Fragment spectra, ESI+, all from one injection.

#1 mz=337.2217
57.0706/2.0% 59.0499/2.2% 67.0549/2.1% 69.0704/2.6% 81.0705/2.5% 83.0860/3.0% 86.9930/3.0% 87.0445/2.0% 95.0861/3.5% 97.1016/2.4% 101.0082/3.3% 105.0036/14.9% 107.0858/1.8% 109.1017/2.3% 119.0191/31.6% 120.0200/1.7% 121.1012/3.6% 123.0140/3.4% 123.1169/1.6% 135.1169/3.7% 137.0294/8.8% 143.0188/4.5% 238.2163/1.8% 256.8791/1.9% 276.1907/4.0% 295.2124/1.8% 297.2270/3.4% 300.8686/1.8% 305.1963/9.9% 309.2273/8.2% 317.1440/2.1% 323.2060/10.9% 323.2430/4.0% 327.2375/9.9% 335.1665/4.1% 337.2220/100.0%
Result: Neutral losses: CO to 309.2273, CH4O to 305.1963. Small ions: 135.1169 C10H15+, 123.1169 C9H15+, 121.1012 C9H13+, 109.1017 C8H13+, 107.0858 C8H11+, 97.1016 C7H13+, 95.0861 C7H11+, 87.0445 C4H7O2+, 83.0860 C6H11+, 81.0705 C6H9+, 69.0704 C5H9+, 67.0549 C5H7+, 57.0706 C4H9+. Retention time: 34.3 min.

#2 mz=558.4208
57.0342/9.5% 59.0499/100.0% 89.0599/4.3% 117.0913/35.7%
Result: Tentatively PPG (9), CC(O)COC(C)COC(C)COC(C)COC(C)COC(C)COC(C)COC(C)COC(C)CO (C27H56O10, [M+NH4]+). Likely class: Organooxygen compounds. Retention time: 34.3 min.
Ranked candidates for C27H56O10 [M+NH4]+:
  PPG (9), CC(O)COC(C)COC(C)COC(C)COC(C)COC(C)COC(C)COC(C)COC(C)CO: 58%
  none of these: 42%
Fragment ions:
  117.0913 C6H13O2+
  89.0599 C4H9O2+
  59.0499 C3H7O+
  57.0342 C3H5O+

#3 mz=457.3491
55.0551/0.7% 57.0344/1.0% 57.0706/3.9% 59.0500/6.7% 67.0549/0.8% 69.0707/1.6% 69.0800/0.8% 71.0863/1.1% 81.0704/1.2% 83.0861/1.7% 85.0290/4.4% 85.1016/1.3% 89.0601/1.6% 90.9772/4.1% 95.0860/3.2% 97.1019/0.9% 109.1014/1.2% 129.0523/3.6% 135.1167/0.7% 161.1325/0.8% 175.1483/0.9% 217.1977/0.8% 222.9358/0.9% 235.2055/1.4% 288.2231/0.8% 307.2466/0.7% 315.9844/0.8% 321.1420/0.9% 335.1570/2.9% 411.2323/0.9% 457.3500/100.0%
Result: Small ions: 161.1325 C12H17+, 135.1167 C10H15+, 109.1014 C8H13+, 97.1019 C7H13+, 95.0860 C7H11+, 89.0601 C4H9O2+, 85.1016 C6H13+, 85.0290 C4H5O2+, 83.0861 C6H11+, 81.0704 C6H9+, 67.0549 C5H7+. Retention time: 34.2 min.

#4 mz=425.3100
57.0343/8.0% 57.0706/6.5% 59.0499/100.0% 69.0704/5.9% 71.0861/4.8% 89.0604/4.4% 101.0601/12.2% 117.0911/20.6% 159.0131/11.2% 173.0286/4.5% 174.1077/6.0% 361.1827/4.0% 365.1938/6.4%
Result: Tentatively PPG (7), CC(O)COC(C)COC(C)COC(C)COC(C)COC(C)COC(C)CO (C21H44O8, [M+H]+). Likely class: Organooxygen compounds. Retention time: 34.2 min.
Ranked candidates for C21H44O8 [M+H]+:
  PPG (7), CC(O)COC(C)COC(C)COC(C)COC(C)COC(C)COC(C)CO: 69%
  none of these: 31%
Fragment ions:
  159.0131 C2H7O8+
  117.0911 C6H13O2+
  101.0601 C5H9O2+
  89.0604 C4H9O2+
  71.0861 C5H11+
  69.0704 C5H9+
  59.0499 C3H7O+
  57.0706 C4H9+
  57.0343 C3H5O+

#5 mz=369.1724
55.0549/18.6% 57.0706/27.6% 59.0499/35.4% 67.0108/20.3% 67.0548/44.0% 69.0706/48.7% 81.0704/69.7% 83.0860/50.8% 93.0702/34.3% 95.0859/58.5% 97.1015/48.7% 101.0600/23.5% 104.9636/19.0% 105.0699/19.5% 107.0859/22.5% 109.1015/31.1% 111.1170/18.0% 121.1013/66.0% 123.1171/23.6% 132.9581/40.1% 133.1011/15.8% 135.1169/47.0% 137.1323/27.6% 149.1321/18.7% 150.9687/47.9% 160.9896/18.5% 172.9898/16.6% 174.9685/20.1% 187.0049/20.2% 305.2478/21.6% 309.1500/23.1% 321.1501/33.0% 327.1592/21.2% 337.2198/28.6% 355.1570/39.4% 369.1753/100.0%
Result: Small ions: 137.1323 C10H17+, 135.1169 C10H15+, 133.1011 C10H13+, 123.1171 C9H15+, 121.1013 C9H13+, 111.1170 C8H15+, 109.1015 C8H13+, 107.0859 C8H11+, 105.0699 C8H9+, 101.0600 C5H9O2+, 97.1015 C7H13+, 95.0859 C7H11+, 93.0702 C7H9+, 83.0860 C6H11+, 81.0704 C6H9+, 69.0706 C5H9+, 67.0548 C5H7+, 55.0549 C4H7+. Retention time: 34.3 min.

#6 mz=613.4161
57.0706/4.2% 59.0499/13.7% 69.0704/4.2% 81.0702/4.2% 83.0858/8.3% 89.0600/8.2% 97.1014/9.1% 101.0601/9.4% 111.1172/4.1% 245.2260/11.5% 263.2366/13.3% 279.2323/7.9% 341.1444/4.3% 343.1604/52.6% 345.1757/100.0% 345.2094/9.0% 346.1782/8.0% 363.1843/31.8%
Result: Small ions: 101.0601 C5H9O2+, 97.1014 C7H13+, 89.0600 C4H9O2+, 83.0858 C6H11+. Retention time: 34.3 min.

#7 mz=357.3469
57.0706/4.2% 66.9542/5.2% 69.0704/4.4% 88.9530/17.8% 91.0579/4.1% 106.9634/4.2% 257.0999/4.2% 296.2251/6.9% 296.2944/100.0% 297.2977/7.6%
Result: Ion formula probably C21H45N2O2+. Retention time: 34.3 min.

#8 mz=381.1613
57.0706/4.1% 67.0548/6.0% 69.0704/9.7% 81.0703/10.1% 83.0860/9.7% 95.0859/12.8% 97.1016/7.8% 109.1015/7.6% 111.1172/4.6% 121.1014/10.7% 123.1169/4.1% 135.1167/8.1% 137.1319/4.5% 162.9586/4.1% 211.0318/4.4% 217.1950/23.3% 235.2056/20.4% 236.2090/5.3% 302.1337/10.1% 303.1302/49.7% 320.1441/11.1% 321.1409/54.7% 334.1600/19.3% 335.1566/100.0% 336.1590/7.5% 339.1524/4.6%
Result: Tentative formulas, best first: C13H25N4O9+ (72% of fragment height); C22H22FN2O3+ (74% of fragment height). Neutral losses: CH2O2 to 335.1566, C2H4O2 to 321.1409. Small ions: 135.1167 C10H15+, 121.1014 C9H13+, 109.1015 C8H13+, 97.1016 C7H13+, 95.0859 C7H11+, 83.0860 C6H11+, 81.0703 C6H9+, 69.0704 C5H9+, 67.0548 C5H7+. Retention time: 34.3 min.

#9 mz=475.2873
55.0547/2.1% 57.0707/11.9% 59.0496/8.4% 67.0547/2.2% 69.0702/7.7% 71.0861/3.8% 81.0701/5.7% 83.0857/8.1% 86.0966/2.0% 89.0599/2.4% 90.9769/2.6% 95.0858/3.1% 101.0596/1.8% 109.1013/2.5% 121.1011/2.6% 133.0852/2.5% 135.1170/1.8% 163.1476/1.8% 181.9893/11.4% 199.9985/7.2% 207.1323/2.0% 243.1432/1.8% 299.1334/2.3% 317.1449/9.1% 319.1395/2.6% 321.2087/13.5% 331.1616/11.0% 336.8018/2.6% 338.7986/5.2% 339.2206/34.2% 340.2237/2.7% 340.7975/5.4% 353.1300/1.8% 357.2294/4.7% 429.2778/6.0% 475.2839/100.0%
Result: Small ions: 135.1170 C10H15+, 121.1011 C9H13+, 109.1013 C8H13+, 101.0596 C5H9O2+, 95.0858 C7H11+, 89.0599 C4H9O2+, 86.0966 C5H12N+, 83.0857 C6H11+, 81.0701 C6H9+, 71.0861 C5H11+, 69.0702 C5H9+, 67.0547 C5H7+, 59.0496 C3H7O+, 55.0547 C4H7+. Retention time: 34.2 min.

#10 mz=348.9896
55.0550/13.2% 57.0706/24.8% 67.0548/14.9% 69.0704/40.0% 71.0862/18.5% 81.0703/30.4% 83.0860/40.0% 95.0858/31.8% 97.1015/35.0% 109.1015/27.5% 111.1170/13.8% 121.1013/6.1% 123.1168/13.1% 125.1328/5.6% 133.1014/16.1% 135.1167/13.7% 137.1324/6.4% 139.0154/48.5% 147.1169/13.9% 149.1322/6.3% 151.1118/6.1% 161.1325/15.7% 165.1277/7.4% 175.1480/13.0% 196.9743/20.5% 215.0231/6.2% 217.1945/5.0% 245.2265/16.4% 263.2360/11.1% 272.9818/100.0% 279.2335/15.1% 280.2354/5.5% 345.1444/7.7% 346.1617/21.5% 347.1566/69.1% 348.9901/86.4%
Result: Likely formula C9H18Cl3O4P ([M+Na]+, ion C9H18Cl3NaO4P+). Retention time: 34.3 min.

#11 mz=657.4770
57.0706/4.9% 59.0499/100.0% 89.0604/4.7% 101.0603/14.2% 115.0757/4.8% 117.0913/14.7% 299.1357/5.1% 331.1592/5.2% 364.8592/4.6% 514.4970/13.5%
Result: [M+H]+ of C33H68O12, probably PPG (11), CC(O)COC(C)COC(C)COC(C)COC(C)COC(C)COC(C)COC(C)COC(C)COC(C)COC(C)CO. Likely class: Organooxygen compounds. Retention time: 34.2 min.
Ranked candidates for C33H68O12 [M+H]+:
  PPG (11), CC(O)COC(C)COC(C)COC(C)COC(C)COC(C)COC(C)COC(C)COC(C)COC(C)COC(C)CO: 83%
  none of these: 17%
Fragment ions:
  117.0913 C6H13O2+
  115.0757 C6H11O2+
  101.0603 C5H9O2+
  89.0604 C4H9O2+ (piece *COC(C)CO)
  59.0499 C3H7O+
  57.0706 C4H9+

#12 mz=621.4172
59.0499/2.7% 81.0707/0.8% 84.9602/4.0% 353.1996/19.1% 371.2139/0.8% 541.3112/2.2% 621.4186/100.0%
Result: The ion is C30H62NaO11+. This ion alone may not settle the call. Retention time: 34.2 min.

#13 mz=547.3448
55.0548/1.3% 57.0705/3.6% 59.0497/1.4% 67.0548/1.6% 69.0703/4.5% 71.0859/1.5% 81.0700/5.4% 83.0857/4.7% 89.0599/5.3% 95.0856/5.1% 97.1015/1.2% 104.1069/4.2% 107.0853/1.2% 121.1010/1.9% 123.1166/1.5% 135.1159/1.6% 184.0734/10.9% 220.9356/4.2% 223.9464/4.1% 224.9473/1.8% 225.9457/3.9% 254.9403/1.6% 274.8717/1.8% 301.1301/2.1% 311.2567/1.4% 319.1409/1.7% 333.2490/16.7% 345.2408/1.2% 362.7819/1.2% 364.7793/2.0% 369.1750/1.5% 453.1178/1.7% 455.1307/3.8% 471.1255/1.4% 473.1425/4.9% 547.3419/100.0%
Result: Small ions: 123.1166 C9H15+, 121.1010 C9H13+, 107.0853 C8H11+, 104.1069 C5H14NO+, 97.1015 C7H13+, 95.0856 C7H11+, 89.0599 C4H9O2+, 83.0857 C6H11+, 81.0700 C6H9+, 71.0859 C5H11+, 69.0703 C5H9+, 67.0548 C5H7+, 59.0497 C3H7O+, 57.0705 C4H9+, 55.0548 C4H7+. Retention time: 34.3 min.

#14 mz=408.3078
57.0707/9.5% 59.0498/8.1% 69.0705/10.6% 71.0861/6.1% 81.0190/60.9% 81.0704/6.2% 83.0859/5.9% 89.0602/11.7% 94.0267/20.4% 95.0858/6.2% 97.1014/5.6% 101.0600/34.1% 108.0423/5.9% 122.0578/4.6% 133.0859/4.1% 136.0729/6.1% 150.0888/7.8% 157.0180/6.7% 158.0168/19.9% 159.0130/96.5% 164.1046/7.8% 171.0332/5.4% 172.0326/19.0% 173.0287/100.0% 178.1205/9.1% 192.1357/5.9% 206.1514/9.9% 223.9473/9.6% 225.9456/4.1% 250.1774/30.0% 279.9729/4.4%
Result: Small ions: 101.0600 C5H9O2+, 97.1014 C7H13+, 95.0858 C7H11+, 89.0602 C4H9O2+, 83.0859 C6H11+, 81.0704 C6H9+, 71.0861 C5H11+, 69.0705 C5H9+, 59.0498 C3H7O+. Retention time: 34.3 min.

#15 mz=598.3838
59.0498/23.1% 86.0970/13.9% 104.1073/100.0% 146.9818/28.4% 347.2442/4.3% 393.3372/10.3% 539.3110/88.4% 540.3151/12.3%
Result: A weak lead: LPC 22:2, C30H58NO7P, [M+Na]+. Retention time: 34.3 min.
Fragment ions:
  539.3110 C27H49NaO7P+ (loss of C3H9N)
  393.3372 C25H45O3+
  146.9818 C2H5NaO4P+
  104.1073 C5H14NO+
  86.0970 C5H12N+
  59.0498 C3H7O+

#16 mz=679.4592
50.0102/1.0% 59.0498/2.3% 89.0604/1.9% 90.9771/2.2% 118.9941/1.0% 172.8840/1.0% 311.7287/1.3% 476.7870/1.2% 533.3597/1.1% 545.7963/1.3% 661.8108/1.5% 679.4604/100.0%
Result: The ion is C33H68NaO12+. This ion alone may not settle the call. Retention time: 34.4 min.

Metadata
Organism or sample type: Bathymodiolus gladius
Instrument: Q Exactive
Preparation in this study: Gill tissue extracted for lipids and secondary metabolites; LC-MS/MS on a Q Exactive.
Material: gill tissue
Title: Bathymodiolus comp
Keywords: metabolomics
MassIVE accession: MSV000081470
